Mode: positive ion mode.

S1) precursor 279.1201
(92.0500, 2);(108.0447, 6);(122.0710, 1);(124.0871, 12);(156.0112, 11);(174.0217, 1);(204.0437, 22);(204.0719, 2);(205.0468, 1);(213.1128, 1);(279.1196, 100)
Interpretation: Ion formula C13H20NaO5+; adduct and structure open. Another ion of the same compound would help confirm this. It comes off at 2.4 min.

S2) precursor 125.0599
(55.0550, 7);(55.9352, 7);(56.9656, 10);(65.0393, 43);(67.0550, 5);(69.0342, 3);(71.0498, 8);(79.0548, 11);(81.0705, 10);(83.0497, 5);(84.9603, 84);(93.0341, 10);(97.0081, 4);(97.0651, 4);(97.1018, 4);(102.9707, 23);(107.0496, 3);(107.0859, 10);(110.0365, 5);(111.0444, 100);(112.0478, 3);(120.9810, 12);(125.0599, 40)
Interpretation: Likely Guaiacol, COc1ccccc1O (C7H8O2, [M+H]+). Confidence 0.80. It comes off at 2.4 min.
Structure candidates for C7H8O2 [M+H]+, most likely first: Guaiacol, COc1ccccc1O: 80%; methyl cyclopenta-1,4-diene-1-carboxylate, COC(=O)C1=CCC=C1: 6%; not listed: 14%
Peaks: m/z 55.0550 C4H7+ loss of C3H2O2; m/z 65.0393 C5H5+ loss of C2H4O2; m/z 67.0550 C5H7+ loss of C2H2O2; m/z 71.0498 C4H7O+ loss of C3H2O; m/z 79.0548 C6H7+ loss of CH2O2; m/z 81.0705 C6H9+ loss of CO2; m/z 83.0497 C5H7O+ loss of C2H2O; m/z 93.0341 C6H5O+ loss of CH4O; m/z 97.0651 C6H9O+ loss of CO; m/z 111.0444 C6H7O2+ loss of CH2; m/z 125.0599 C7H9O2+ precursor

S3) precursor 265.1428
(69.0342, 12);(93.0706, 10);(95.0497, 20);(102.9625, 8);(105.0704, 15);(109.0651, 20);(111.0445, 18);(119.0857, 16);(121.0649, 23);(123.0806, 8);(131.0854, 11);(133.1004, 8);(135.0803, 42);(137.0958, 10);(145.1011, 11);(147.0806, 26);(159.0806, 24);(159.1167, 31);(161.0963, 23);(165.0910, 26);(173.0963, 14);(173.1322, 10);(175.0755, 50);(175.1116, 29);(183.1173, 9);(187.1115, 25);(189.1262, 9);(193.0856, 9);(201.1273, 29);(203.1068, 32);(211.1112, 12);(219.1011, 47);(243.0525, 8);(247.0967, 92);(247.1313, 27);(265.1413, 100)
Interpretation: Neutral losses: C2H6O to 219.1011, 3 H2O to 211.1112, CH2O2 + H2O to 201.1273, C6H10O4 to 119.0857. Fragments with one fitting formula: 159.1167 C12H15+, 145.1011 C11H13+, 135.0803 C9H11O+, 131.0854 C10H11+, 123.0806 C8H11O+, 121.0649 C8H9O+, 119.0857 C9H11+, 111.0445 C6H7O2+, 109.0651 C7H9O+, 105.0704 C8H9+, 95.0497 C6H7O+, 93.0706 C7H9+, 69.0342 C4H5O+. Formula: undetermined. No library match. It comes off at 2.4 min.

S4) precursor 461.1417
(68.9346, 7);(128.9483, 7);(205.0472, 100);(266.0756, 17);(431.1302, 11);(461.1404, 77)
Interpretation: C21H26NaO10+; most likely C21H26O10 as [M+Na]+. No structure assigned. Confidence 0.77. It comes off at 2.4 min.
Peaks: m/z 205.0472 C9H10NaO4+; m/z 461.1404 C21H26NaO10+ precursor

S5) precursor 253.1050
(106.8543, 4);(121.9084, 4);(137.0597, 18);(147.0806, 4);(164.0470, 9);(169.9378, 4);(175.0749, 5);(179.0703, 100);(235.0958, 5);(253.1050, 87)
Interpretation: Best ion formula, uncertain: C11H18NaO5+. Another ion of the same compound would help confirm this. Confidence 0.84. It comes off at 2.5 min.
Peaks: m/z 137.0597 C8H9O2+; m/z 175.0749 C11H11O2+ loss of H7NaO3; m/z 179.0703 C10H11O3+ loss of CH7NaO2; m/z 253.1050 C11H18NaO5+ precursor

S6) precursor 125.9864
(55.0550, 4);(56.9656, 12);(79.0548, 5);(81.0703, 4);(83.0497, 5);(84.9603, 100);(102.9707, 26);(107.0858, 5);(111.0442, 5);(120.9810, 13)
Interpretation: Likely calcium adduct ion: CaC3H4NO2+. Confidence 0.65. It comes off at 2.5 min.

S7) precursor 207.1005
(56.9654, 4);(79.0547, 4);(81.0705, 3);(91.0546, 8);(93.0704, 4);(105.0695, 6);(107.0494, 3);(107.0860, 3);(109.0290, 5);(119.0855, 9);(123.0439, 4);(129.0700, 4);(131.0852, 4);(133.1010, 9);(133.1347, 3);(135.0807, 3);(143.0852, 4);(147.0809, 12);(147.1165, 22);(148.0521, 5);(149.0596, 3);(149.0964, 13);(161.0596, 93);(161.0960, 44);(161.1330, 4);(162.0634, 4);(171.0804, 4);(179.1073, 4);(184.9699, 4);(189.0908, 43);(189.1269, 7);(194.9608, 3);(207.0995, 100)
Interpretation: Neutral losses: H2O to 189.0908, CH2O2 to 161.0960, C2H6O to 161.0596, C2H4O2 to 147.0809. Fragments with one fitting formula: 149.0964 C10H13O+, 133.1010 C10H13+, 119.0855 C9H11+, 109.0290 C6H5O2+, 91.0546 C7H7+. Formula: undetermined. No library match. It comes off at 2.6 min.

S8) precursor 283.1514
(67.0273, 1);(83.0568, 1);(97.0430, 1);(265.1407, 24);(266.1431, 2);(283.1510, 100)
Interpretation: Best ion formula, uncertain: C13H24NaO5+. It comes off at 2.6 min.

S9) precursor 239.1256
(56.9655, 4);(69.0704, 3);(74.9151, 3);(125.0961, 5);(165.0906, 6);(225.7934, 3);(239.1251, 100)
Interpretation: Best ion formula, uncertain: C11H20NaO4+. Confidence 0.65. It comes off at 2.6 min.
Structure candidates for C11H20O4 [M+Na]+, most likely first: 5-propanoyloxypentyl propanoate, CCC(=O)OCCCCCOC(=O)CC: 17%; not listed: 83%
Peaks: m/z 69.0704 C5H9+; m/z 125.0961 C8H13O+; m/z 165.0906 C10H13O2+ loss of CH7NaO2; m/z 239.1251 C11H20NaO4+ precursor

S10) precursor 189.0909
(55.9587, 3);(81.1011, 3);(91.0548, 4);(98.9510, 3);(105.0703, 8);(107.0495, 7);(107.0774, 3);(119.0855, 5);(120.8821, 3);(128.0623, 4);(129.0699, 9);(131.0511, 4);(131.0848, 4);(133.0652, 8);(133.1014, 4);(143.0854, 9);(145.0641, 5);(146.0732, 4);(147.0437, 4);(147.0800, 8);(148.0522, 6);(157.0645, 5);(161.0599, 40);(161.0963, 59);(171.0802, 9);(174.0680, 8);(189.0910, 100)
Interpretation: Ion formula C12H13O2+; adduct and structure open. A better scan would help confirm this. Confidence 0.98. It comes off at 2.6 min.
Peaks: m/z 91.0548 C7H7+ loss of C5H6O2; m/z 105.0703 C8H9+ loss of C4H4O2; m/z 107.0495 C7H7O+ loss of C5H6O; m/z 119.0855 C9H11+ loss of C3H2O2; m/z 129.0699 C10H9+ loss of C2H4O2; m/z 133.0652 C9H9O+ loss of C3H4O; m/z 133.1014 C10H13+ loss of C2O2; m/z 143.0854 C11H11+ loss of CH2O2; m/z 147.0437 C9H7O2+ loss of C3H6; m/z 147.0800 C10H11O+ loss of C2H2O; m/z 148.0522 C9H8O2+•; m/z 157.0645 C11H9O+ loss of CH4O; m/z 161.0599 C10H9O2+ loss of C2H4; m/z 161.0963 C11H13O+ loss of CO; m/z 171.0802 C12H11O+ loss of H2O; m/z 174.0680 C11H10O2+•; m/z 189.0910 C12H13O2+ precursor

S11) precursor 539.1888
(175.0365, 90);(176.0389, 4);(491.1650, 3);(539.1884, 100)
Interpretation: Best ion formula, uncertain: C27H32NaO10+. Confidence 0.67. It comes off at 2.6 min.
Structure candidates for C27H32O10 [M+Na]+, most likely first: COc1cc(C(O)C(CO)Oc2ccc(C(O)C(CO)c3ccc(O)c(OC)c3)cc2OC)ccc1O: 29%; not listed: 71%
Peaks: m/z 175.0365 C8H8NaO3+; m/z 539.1884 C27H32NaO10+ precursor

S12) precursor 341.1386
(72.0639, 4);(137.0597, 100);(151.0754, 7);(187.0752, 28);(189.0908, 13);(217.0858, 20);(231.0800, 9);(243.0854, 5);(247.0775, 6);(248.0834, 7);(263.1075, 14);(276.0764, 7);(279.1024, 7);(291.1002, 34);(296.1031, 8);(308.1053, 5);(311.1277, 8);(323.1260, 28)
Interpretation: Likely pinoresinol, COc1cc(C2OCC3C(c4ccc(O)c(OC)c4)OCC23)ccc1O (C20H22O6, [M+H-H2O]+). Confidence 0.70. It comes off at 2.6 min.
Structure candidates for C20H22O6 [M+H-H2O]+, most likely first: pinoresinol, COc1cc(C2OCC3C(c4ccc(O)c(OC)c4)OCC23)ccc1O: 70%; COc1cc(C2c3cc(O)c(OC)cc3CC3C(O)OCC23)ccc1O: 8%; COc1cc(C2c3cc(O)c(OC)cc3C(O)C3COCC23)ccc1O: 7%; not listed: 15%
Peaks: m/z 137.0597 C8H9O2+; m/z 151.0754 C9H11O2+; m/z 187.0752 C12H11O2+; m/z 189.0908 C12H13O2+; m/z 217.0858 C13H13O3+; m/z 231.0800 C17H11O+; m/z 263.1075 C18H15O2+ loss of C2H6O3; m/z 279.1024 C18H15O3+ loss of C2H6O2; m/z 311.1277 C19H19O4+ loss of CH2O

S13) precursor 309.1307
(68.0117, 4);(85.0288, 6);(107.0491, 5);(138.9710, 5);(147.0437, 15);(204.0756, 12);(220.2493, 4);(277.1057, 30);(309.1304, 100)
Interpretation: Best ion formula, uncertain: C14H22NaO6+. Confidence 0.51. It comes off at 2.6 min.
Peaks: m/z 85.0288 C4H5O2+; m/z 107.0491 C7H7O+; m/z 147.0437 C9H7O2+; m/z 204.0756 C10H13NaO3+•; m/z 277.1057 C13H18NaO5+ loss of CH4O; m/z 309.1304 C14H22NaO6+ precursor

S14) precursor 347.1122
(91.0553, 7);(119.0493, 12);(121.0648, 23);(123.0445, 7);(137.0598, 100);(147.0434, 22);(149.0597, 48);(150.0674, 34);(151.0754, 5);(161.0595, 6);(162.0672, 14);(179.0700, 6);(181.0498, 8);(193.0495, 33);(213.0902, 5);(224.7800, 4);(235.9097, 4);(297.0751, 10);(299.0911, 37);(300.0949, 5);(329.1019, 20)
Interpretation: Ion formula C18H19O7+; adduct and structure open. Confidence 1.00. It comes off at 2.6 min.
Structure candidates, most likely first: guaiacylglycerol-beta-vanillic acid ether, COc1cc(C(O)C(CO)Oc2ccc(C(=O)O)cc2OC)ccc1O as [M+H-H2O]+: 27%; COc1cc(C2Oc3cc(C=O)cc(OC)c3OC2CO)ccc1O as [M+H]+: 5%; COc1cc(C2Oc3c(OC)cc(C(=O)O)cc3C2CO)ccc1O as [M+H]+: 5%; not listed: 63%
Peaks: m/z 91.0553 C7H7+; m/z 119.0493 C8H7O+; m/z 121.0648 C8H9O+; m/z 123.0445 C7H7O2+; m/z 137.0598 C8H9O2+; m/z 147.0434 C9H7O2+; m/z 149.0597 C9H9O2+; m/z 150.0674 C9H10O2+•; m/z 151.0754 C9H11O2+; m/z 161.0595 C10H9O2+; m/z 162.0672 C10H10O2+•; m/z 179.0700 C10H11O3+; m/z 181.0498 C9H9O4+; m/z 193.0495 C10H9O4+; m/z 299.0911 C17H15O5+ loss of CH4O2; m/z 329.1019 C18H17O6+ loss of H2O

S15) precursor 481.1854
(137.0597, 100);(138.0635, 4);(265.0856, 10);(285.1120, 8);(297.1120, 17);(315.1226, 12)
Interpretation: Best ion formula, uncertain: C27H29O8+. Confidence 0.86. It comes off at 2.6 min.
Peaks: m/z 137.0597 C8H9O2+; m/z 265.0856 C17H13O3+; m/z 285.1120 C17H17O4+; m/z 297.1120 C18H17O4+; m/z 315.1226 C18H19O5+

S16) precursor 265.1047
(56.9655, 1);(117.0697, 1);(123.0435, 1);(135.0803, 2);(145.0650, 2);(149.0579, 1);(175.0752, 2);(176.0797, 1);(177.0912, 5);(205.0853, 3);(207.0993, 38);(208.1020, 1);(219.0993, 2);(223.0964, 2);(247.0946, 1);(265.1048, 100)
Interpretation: Best ion formula, uncertain: C12H18NaO5+. Confidence 0.80. It comes off at 2.7 min.
Peaks: m/z 135.0803 C9H11O+; m/z 145.0650 C10H9O+; m/z 177.0912 C11H13O2+ loss of CH5NaO3; m/z 207.0993 C10H16NaO3+ loss of C2H2O2; m/z 219.0993 C11H16NaO3+ loss of CH2O2; m/z 223.0964 C12H15O4+ loss of H3NaO; m/z 265.1048 C12H18NaO5+ precursor

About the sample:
Acquired on: Q Exactive
Run type: blank
Method: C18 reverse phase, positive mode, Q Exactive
Data set: ONR Primary - Stool and Plasma
Keywords: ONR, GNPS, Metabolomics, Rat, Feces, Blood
